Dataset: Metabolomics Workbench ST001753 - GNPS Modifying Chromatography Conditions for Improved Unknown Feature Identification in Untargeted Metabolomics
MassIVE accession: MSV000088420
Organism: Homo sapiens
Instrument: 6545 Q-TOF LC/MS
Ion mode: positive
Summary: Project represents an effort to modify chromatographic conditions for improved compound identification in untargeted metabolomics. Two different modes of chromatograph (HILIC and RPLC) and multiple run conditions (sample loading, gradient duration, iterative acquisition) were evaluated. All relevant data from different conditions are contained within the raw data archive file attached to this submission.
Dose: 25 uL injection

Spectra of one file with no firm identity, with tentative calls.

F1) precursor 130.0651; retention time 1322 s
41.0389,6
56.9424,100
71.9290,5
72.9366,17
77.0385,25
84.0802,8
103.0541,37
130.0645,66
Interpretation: Ion formula C9H8N+; adduct and structure open.

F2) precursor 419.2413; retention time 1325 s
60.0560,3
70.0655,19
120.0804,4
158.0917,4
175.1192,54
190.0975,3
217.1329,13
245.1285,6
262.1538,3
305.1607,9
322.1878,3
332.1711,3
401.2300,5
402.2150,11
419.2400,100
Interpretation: [M+H]+ of C20H30N6O4; probably prolylphenylalanylarginine, NC(N)=NCCCC(NC(=O)C(Cc1ccccc1)NC(=O)C1CCCN1)C(=O)O or a near isomer. Likely class: Polypeptides. Confidence 0.76.
Fragment ions: m/z 70.0655 C4H8N+ | m/z 120.0804 C8H10N+ | m/z 158.0917 C6H12N3O2+ | m/z 175.1192 C6H15N4O2+ | m/z 190.0975 C10H12N3O+ | m/z 217.1329 C13H17N2O+ | m/z 245.1285 C14H17N2O2+ | m/z 262.1538 C14H20N3O2+ | m/z 305.1607 C15H21N4O3+ | m/z 322.1878 C15H24N5O3+ | m/z 332.1711 C16H22N5O3+ | m/z 401.2300 C20H29N6O3+ | m/z 419.2400 C20H31N6O4+ precursor
Candidates for C20H30N6O4 [M+H]+, with the chance of each: prolylphenylalanylarginine, NC(N)=NCCCC(NC(=O)C(Cc1ccccc1)NC(=O)C1CCCN1)C(=O)O: 0.76 | other: 0.24

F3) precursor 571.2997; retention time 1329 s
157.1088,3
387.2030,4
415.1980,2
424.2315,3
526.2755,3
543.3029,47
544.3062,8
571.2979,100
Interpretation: Best ion formula, uncertain: C27H39N8O6+. Confidence 0.76.
Fragment ions: m/z 157.1088 C6H13N4O+ | m/z 387.2030 C20H27N4O4+ | m/z 415.1980 C21H27N4O5+ | m/z 526.2755 C26H36N7O5+ | m/z 543.3029 C26H39N8O5+ | m/z 571.2979 C27H39N8O6+ precursor
Candidates for C27H38N8O6 [M+H]+, with the chance of each: N=C(N)NCCCC1NC(=O)C2CCCN2C(=O)CNC(=O)C2CC(O)CN2C(=O)C(Cc2ccccc2)NC1=O (in silico): 0.05 | N=C(N)NCCCC1NC(=O)C2CCCN2C(=O)C(Cc2ccc(O)cc2)NC(=O)CNC(=O)C2CCCN2C1=O (in silico): 0.05 | other: 0.90

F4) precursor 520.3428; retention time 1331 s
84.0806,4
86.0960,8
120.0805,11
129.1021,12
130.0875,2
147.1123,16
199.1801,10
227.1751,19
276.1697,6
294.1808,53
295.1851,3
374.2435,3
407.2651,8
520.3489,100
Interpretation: Low-mass fragments fit 147.1123 C6H15N2O2+, 129.1021 C6H13N2O+, 120.0805 C8H10N+, 86.0960 C5H12N+, 84.0806 C5H10N+. Often a marker: 120.0805 (phenylalanine immonium); isomers are possible.

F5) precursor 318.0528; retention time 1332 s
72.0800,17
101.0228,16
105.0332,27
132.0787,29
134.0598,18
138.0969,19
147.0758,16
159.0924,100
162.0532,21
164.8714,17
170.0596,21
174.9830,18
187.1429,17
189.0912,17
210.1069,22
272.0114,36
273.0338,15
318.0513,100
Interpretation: Low-mass fragments fit 101.0228 C4H5O3+.

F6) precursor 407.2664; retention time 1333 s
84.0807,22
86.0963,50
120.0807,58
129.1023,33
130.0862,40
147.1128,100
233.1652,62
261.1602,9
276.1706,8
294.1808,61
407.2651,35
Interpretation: Tentatively leucylphenylalanyllysine, CC(C)CC(N)C(=O)NC(Cc1ccccc1)C(=O)NC(CCCCN)C(=O)O or a related isomer (C21H34N4O4, [M+H]+). Confidence 0.53.
Fragment ions: m/z 84.0807 C5H10N+ | m/z 86.0963 C5H12N+ | m/z 120.0807 C8H10N+ | m/z 129.1023 C6H13N2O+ | m/z 130.0862 C6H12NO2+ | m/z 147.1128 C6H15N2O2+ | m/z 233.1652 C14H21N2O+ | m/z 261.1602 C15H21N2O2+ | m/z 276.1706 C15H22N3O2+ | m/z 294.1808 C15H24N3O3+ | m/z 407.2651 C21H35N4O4+ precursor
Candidates for C21H34N4O4 [M+H]+, with the chance of each: isoleucylphenylalanyllysine, CCC(C)C(N)C(=O)NC(Cc1ccccc1)C(=O)NC(CCCCN)C(=O)O: 0.08 | leucylphenylalanyllysine, CC(C)CC(N)C(=O)NC(Cc1ccccc1)C(=O)NC(CCCCN)C(=O)O: 0.06 | other: 0.86

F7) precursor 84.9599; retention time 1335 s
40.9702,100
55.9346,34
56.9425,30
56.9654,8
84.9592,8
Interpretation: Likely inorganic or metal-containing ion. Confidence 0.80.

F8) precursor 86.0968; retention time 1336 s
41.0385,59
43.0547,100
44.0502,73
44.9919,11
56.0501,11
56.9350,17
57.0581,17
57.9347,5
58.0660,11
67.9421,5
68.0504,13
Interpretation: Ion C5H12N+, likely [M+H]+ of C5H11N; structure open. Confidence 0.86.
Fragment ions: m/z 41.0385 C3H5+ | m/z 43.0547 C3H7+ | m/z 44.0502 C2H6N+ | m/z 56.0501 C3H6N+
Candidates for C5H11N [M+H]+, with the chance of each: 1-propylaziridine, CCCN1CC1: 0.05 | 3-methylbutan-1-imine, CC(C)CC=N: 0.05 | pentan-2-imine, CCCC(C)=N: 0.04 | other: 0.86

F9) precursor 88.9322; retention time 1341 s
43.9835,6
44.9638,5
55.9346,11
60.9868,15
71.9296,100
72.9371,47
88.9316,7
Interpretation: Likely inorganic or metal-containing ion. Confidence 0.80.

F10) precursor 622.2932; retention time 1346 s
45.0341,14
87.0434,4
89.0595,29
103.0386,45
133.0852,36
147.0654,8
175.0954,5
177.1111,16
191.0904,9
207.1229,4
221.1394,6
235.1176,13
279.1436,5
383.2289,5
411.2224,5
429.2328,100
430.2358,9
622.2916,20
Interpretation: Ion C24H48NO17+, likely [M+NH4]+ of C24H44O17; structure open. Confidence 0.80.
Fragment ions: m/z 45.0341 C2H5O+ | m/z 87.0434 C4H7O2+ | m/z 89.0595 C4H9O2+ | m/z 103.0386 C4H7O3+ | m/z 133.0852 C6H13O3+ | m/z 147.0654 C6H11O4+ | m/z 175.0954 C8H15O4+ | m/z 177.1111 C8H17O4+ | m/z 191.0904 C8H15O5+ | m/z 207.1229 C9H19O5+ | m/z 235.1176 C10H19O6+ | m/z 279.1436 C12H23O7+ | m/z 411.2224 C18H35O10+ | m/z 429.2328 C18H37O11+ | m/z 622.2916 C24H48NO17+ precursor
Candidates for C24H44O17 [M+NH4]+, with the chance of each: O=C(COCCOCCOCCOCCOCCOCCOCCOCCO)OC1OC(C(=O)O)C(O)C(O)C1O (in silico): 0.17 | other: 0.83

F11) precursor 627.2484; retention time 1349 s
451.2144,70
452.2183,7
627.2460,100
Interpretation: Ion C24H44NaO17+, likely [M+Na]+ of C24H44O17; structure open. Another ion of the same compound would help confirm this. Confidence 0.74.
Fragment ions: m/z 451.2144 C18H36NaO11+ | m/z 627.2460 C24H44NaO17+ precursor

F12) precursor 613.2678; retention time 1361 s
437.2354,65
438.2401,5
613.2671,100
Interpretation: Ion C24H46NaO16+, likely [M+Na]+ of C24H46O16; structure open. Another ion of the same compound would help confirm this. Confidence 0.86.
Fragment ions: m/z 437.2354 C18H38NaO10+ | m/z 613.2671 C24H46NaO16+ precursor

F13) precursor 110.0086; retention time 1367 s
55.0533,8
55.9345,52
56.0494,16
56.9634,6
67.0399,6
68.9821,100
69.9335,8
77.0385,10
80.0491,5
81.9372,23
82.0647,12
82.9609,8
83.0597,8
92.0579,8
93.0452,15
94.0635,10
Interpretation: Likely inorganic or metal-containing ion. Confidence 0.80.

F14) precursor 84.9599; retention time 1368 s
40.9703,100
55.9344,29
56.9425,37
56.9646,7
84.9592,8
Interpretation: Likely inorganic or metal-containing ion. Confidence 0.80.

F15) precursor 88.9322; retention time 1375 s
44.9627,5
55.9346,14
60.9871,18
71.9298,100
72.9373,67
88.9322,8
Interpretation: Likely inorganic or metal-containing ion. Confidence 0.80.

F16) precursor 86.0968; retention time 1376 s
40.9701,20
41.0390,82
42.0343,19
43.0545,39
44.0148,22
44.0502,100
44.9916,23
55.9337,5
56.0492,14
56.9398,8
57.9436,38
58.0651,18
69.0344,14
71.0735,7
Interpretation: Ion C5H12N+, likely [M+H]+ of C5H11N; structure open. Confidence 0.83.
Fragment ions: m/z 41.0390 C3H5+ | m/z 42.0343 C2H4N+ | m/z 43.0545 C3H7+ | m/z 44.0502 C2H6N+ | m/z 56.0492 C3H6N+ | m/z 58.0651 C3H8N+
Candidates for C5H11N [M+H]+, with the chance of each: 1-propylaziridine, CCCN1CC1: 0.05 | 3-methylbutan-1-imine, CC(C)CC=N: 0.05 | pentan-2-imine, CCCC(C)=N: 0.04 | other: 0.86

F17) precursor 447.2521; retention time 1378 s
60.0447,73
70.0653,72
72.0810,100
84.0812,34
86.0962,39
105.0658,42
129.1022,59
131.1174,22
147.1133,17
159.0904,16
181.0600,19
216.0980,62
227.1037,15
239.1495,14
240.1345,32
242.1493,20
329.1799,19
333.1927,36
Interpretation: Low-mass fragments fit 131.1174 C6H15N2O+, 129.1022 C6H13N2O+, 105.0658 C3H9N2O2+, 86.0962 C5H12N+, 84.0812 C5H10N+, 72.0810 C4H10N+, 70.0653 C4H8N+, 60.0447 C2H6NO+. Often a marker: 86.0962 (leucine or isoleucine immonium), 84.0812 (lysine or pipecolate immonium), 70.0653 (proline immonium); isomers are possible.

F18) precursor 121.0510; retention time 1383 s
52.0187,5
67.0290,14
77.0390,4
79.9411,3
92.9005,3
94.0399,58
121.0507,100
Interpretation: Tentatively Purine, c1ncc2nc[nH]c2n1 (C5H4N4, [M+H]+). The call may need more than this one scan. Confidence 0.59.
Fragment ions: m/z 52.0187 C3H2N+ | m/z 67.0290 C3H3N2+ | m/z 94.0399 C4H4N3+ | m/z 121.0507 C5H5N4+ precursor
Candidates for C5H4N4 [M+H]+, with the chance of each: Purine, c1ncc2nc[nH]c2n1: 0.59 | other: 0.41

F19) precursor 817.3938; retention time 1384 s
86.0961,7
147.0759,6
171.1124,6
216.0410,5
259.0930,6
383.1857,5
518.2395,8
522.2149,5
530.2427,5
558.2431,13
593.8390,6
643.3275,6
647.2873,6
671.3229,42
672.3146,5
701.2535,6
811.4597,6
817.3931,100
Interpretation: Low-mass fragments fit 171.1124 C8H15N2O2+, 147.0759 C5H11N2O3+, 86.0961 C5H12N+. Often a marker: 86.0961 (leucine or isoleucine immonium); isomers are possible.

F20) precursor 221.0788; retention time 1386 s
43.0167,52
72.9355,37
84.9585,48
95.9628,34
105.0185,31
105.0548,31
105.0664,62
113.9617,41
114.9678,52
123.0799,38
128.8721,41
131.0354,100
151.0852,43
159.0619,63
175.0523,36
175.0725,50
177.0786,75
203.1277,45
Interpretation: Neutral losses: CH2O2 to 175.0725. Low-mass fragments fit 123.0799 C8H11O+, 105.0548 C4H9O3+, 105.0185 C3H5O4+.

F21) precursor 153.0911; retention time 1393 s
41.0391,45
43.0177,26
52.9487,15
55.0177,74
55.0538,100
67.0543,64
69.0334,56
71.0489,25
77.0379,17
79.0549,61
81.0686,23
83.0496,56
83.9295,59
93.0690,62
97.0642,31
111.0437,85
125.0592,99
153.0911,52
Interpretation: Best ion formula, uncertain: C9H13O2+. Confidence 0.69.
Fragment ions: m/z 41.0391 C3H5+ | m/z 43.0177 C2H3O+ | m/z 55.0177 C3H3O+ | m/z 55.0538 C4H7+ | m/z 67.0543 C5H7+ | m/z 69.0334 C4H5O+ | m/z 71.0489 C4H7O+ | m/z 77.0379 C6H5+ | m/z 79.0549 C6H7+ | m/z 83.0496 C5H7O+ | m/z 93.0690 C7H9+ | m/z 97.0642 C6H9O+ | m/z 111.0437 C6H7O2+ | m/z 125.0592 C7H9O2+ | m/z 153.0911 C9H13O2+ precursor

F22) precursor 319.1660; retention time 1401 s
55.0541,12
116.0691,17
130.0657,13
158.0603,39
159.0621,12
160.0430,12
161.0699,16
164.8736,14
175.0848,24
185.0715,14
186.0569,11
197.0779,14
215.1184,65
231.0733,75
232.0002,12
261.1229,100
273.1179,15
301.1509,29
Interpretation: Ion C17H23N2O4+, likely [M+H]+ of C17H22N2O4; structure open. Confidence 0.80.
Fragment ions: m/z 55.0541 C4H7+ | m/z 130.0657 C9H8N+ | m/z 158.0603 C10H8NO+ | m/z 161.0699 C9H9N2O+ | m/z 185.0715 C11H9N2O+ | m/z 215.1184 C13H15N2O+ | m/z 261.1229 C14H17N2O3+
Candidates for C17H22N2O4 [M+H]+, with the chance of each: CCOCn1c(Cc2ccccc2)c(C(C)C)c(=O)n(O)c1=O: 0.08 | CCOCn1c(Cc2cccc(O)c2)c(C(C)C)c(=O)[nH]c1=O (in silico): 0.06 | other: 0.86

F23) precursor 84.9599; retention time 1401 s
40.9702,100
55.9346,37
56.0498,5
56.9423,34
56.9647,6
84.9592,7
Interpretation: Likely inorganic or metal-containing ion. Confidence 0.80.

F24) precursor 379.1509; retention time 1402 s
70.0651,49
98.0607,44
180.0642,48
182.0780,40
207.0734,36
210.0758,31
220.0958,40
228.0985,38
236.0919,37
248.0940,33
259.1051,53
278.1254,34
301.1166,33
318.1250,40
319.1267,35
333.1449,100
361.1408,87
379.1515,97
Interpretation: Best ion formula, uncertain: C18H23N2O7+. Confidence 0.80.
Fragment ions: m/z 70.0651 C4H8N+ | m/z 98.0607 C5H8NO+ | m/z 210.0758 C10H12NO4+ | m/z 220.0958 C12H14NO3+ | m/z 228.0985 C11H16O5+• | m/z 236.0919 C12H14NO4+ | m/z 248.0940 C16H12N2O+• | m/z 259.1051 C11H17NO6+• | m/z 278.1254 C14H18N2O4+• | m/z 333.1449 C17H21N2O5+ | m/z 379.1515 C18H23N2O7+ precursor

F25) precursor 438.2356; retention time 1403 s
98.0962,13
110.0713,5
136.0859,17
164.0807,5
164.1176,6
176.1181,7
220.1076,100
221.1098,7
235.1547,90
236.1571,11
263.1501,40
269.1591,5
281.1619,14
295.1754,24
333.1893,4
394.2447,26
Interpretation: Neutral losses: CO2 to 394.2447, C8H13NO5 to 235.1547. Low-mass fragments fit 164.1176 C9H14N3+, 110.0713 C5H8N3+, 98.0962 C6H12N+. Formula candidates: C20H32N5O6+ (score 0.10, explains 75%).
